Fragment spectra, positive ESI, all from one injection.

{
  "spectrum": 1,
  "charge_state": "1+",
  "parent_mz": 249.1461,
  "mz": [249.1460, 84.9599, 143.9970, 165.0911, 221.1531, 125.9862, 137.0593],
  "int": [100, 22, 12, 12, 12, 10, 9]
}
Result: Tentative composition C13H22NaO3+. Another ion of the same compound would help confirm this. RT 233 s.

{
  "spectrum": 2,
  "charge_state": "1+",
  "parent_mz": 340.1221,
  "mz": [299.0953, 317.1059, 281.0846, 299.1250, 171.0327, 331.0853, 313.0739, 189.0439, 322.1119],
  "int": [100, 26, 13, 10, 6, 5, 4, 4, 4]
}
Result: Formula candidates: C16H22NO5S+, score 0.46. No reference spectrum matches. RT 243 s.

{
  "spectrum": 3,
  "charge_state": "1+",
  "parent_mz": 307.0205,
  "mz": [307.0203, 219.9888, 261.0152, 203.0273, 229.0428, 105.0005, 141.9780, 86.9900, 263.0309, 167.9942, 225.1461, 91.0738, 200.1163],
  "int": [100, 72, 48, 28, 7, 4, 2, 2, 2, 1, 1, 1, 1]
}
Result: Tentatively O=C(O)C1CSC(c2csc(-c3ccccc3O)n2)=N1 (C13H10N2O3S2, [M+H]+). Likely class: Carboxylic acids and derivatives. RT 236 s.
Ranked candidates for C13H10N2O3S2 [M+H]+: O=C(O)C1CSC(c2csc(-c3ccccc3O)n2)=N1 (0.55) | C=COc1ccc2nc(C3=NC(C(=O)O)CS3)sc2c1 (0.06) | O=C(O)C1CSC(C=Cc2nc3ccc(O)cc3s2)=N1 (0.03) | not listed (0.36)
Peak assignments: 105.0005: C3H5O2S+ | 203.0273: C10H7N2OS+ | 219.9888: C10H6NOS2+ (C3H5NO2 lost) | 229.0428: C12H9N2OS+ (CH2O2S lost) | 261.0152: C12H9N2OS2+ (CH2O2 lost) | 307.0203: precursor

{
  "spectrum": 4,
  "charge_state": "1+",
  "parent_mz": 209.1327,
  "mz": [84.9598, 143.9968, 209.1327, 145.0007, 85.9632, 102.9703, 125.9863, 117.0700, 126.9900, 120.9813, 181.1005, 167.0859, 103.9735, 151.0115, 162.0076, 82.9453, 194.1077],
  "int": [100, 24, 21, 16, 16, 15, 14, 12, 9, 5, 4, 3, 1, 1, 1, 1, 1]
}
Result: Composition C16H17+; not identified further. Possibly formed in the source. Much of the strong signal is not assigned to this ion. RT 260 s.

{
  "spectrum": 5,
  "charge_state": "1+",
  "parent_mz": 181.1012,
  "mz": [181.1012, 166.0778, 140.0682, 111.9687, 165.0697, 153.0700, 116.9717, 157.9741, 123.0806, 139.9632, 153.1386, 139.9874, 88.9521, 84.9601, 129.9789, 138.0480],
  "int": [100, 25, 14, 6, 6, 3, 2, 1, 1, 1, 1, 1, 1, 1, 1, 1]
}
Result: Tentative composition C14H13+. RT 237 s.
Peak assignments: 153.0700: C12H9+ (C2H4 lost) | 165.0697: C13H9+ (CH4 lost) | 166.0778: C13H10+• | 181.1012: precursor

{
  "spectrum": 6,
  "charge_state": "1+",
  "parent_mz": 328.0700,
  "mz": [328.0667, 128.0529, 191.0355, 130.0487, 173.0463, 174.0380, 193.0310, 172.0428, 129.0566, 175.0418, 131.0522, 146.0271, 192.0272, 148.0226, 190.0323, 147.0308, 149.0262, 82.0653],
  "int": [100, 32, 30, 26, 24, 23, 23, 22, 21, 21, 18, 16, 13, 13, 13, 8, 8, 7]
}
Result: Low-mass fragments fit 82.0653 C5H8N+. Formula: undetermined. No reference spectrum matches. RT 244 s.

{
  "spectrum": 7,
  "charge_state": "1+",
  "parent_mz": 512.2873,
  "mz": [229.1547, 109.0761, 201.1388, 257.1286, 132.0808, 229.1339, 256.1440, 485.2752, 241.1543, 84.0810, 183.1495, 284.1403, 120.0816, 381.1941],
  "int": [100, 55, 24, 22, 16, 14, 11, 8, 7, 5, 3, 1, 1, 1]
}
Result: Likely formula C27H37N5O5 ([M+H]+, ion C27H38N5O5+). RT 234 s.
Peak assignments: 84.0810: C5H10N+ | 109.0761: C6H9N2+ | 132.0808: C9H10N+ | 201.1388: C13H17N2+ | 229.1339: C14H17N2O+ | 229.1547: C11H21N2O3+ | 241.1543: C12H21N2O3+ | 256.1440: C15H18N3O+ | 257.1286: C15H17N2O2+ | 485.2752: C26H37N4O5+ (HCN lost)

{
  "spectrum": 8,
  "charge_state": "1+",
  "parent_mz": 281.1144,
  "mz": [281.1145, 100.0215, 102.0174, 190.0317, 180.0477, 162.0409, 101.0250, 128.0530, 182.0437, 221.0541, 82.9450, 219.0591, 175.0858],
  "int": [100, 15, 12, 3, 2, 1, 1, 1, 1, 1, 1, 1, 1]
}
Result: Composition C16H18NaO3+; not identified further. Another ion of the same compound would help confirm this. RT 246 s.

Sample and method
Listed for the study as a whole: Pseudomonas, Bacillus
MS platform: Q Exactive
Time: 96 h
Medium: LB agar
Study: Pseud Bac timecourse 2
MassIVE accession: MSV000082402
